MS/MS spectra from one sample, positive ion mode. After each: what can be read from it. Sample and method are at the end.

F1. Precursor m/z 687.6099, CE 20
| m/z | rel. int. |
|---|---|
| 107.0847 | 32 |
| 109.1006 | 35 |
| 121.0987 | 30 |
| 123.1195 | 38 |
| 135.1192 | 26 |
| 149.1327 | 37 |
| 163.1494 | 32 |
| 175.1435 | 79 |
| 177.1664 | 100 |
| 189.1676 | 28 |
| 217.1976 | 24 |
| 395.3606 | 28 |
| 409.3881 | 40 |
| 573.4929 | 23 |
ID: Ion formula probably C48H79O2+. This ion alone may not settle the call. Some main peaks are unassigned, so the spectrum may be mixed. Elutes at 8.6 min.

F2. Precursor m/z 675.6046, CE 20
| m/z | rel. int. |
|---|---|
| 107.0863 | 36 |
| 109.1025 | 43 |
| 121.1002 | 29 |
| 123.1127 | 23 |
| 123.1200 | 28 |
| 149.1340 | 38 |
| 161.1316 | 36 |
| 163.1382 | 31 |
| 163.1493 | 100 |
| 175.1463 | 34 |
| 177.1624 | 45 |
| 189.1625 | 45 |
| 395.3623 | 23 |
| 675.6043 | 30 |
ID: Ion formula probably C47H79O2+. This ion alone may not settle the call. Elutes at 8.7 min.

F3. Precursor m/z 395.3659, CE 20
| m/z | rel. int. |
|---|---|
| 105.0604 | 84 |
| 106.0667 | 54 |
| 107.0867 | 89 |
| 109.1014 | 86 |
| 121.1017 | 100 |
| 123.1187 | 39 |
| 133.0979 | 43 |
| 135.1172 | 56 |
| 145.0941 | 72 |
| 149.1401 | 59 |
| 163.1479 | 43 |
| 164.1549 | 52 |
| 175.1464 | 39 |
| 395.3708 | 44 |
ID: Ion formula probably C29H47+. Possibly formed in the source. Some main peaks are unassigned, so the spectrum may be mixed. Elutes at 8.7 min.

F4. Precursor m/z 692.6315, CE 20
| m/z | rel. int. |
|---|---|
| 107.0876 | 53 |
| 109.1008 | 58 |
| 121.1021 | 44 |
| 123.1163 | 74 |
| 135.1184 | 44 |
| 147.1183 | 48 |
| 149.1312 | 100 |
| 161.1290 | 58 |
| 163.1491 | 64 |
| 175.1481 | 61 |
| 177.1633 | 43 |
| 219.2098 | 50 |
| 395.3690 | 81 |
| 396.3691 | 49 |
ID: Likely formula C47H78O2 ([M+NH4]+, ion C47H82NO2+). Likely class: Steroids and steroid derivatives. Elutes at 8.7 min.
Chance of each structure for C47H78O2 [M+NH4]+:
C=C(CCC(C)C1CCC2(C)C3CCC4CC(OC(=O)CCCCCCCC=CCC=CCCCCC)CCC45CC35CCC12C)C(C)C (0.14)
not listed (0.86)
Annotated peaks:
109.1008 C8H13+
123.1163 C9H15+
163.1491 C12H19+
175.1481 C13H19+
177.1633 C13H21+
219.2098 C16H27+
395.3690 C29H47+

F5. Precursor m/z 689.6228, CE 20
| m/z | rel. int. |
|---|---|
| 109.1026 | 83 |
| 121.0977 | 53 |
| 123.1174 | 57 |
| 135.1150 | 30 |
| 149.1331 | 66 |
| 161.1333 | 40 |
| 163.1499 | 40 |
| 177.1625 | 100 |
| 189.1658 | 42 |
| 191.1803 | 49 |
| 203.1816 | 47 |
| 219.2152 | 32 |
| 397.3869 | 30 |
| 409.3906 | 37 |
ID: Composition C48H81O2+; not identified further. This ion alone may not settle the call. Elutes at 8.9 min.

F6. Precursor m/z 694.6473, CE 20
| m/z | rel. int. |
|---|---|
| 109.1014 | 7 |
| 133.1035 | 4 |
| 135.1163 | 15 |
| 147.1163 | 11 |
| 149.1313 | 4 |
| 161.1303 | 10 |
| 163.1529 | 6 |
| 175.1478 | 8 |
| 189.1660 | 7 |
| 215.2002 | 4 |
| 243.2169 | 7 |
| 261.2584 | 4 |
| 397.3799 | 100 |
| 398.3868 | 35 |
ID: Composition C47H84NO2+; not identified further. A better scan would help confirm this. Elutes at 9.2 min.

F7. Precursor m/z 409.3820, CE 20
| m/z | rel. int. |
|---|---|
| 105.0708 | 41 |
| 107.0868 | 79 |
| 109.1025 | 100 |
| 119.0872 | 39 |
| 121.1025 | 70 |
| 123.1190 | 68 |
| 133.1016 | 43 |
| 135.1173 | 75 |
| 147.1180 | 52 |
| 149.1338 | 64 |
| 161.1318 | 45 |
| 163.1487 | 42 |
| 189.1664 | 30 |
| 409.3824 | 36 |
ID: Composition C30H49+; not identified further. Elutes at 9.3 min.

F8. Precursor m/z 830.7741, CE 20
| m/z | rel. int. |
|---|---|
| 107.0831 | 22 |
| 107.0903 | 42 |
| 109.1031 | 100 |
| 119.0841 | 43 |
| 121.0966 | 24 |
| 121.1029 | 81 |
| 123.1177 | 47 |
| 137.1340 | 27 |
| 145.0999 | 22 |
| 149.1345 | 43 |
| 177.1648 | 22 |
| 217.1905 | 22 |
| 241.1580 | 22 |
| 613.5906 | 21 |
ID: Ion formula probably C57H100NO2+. A better scan would help confirm this. Some main peaks are unassigned, so the spectrum may be mixed. Elutes at 9.4 min.

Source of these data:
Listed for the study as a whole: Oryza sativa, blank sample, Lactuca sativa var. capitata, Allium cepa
Instrument: Waters Xevo G2 Q-Tof
Run details: tissue: pericarp; organism: Musa x paradisiaca
Title: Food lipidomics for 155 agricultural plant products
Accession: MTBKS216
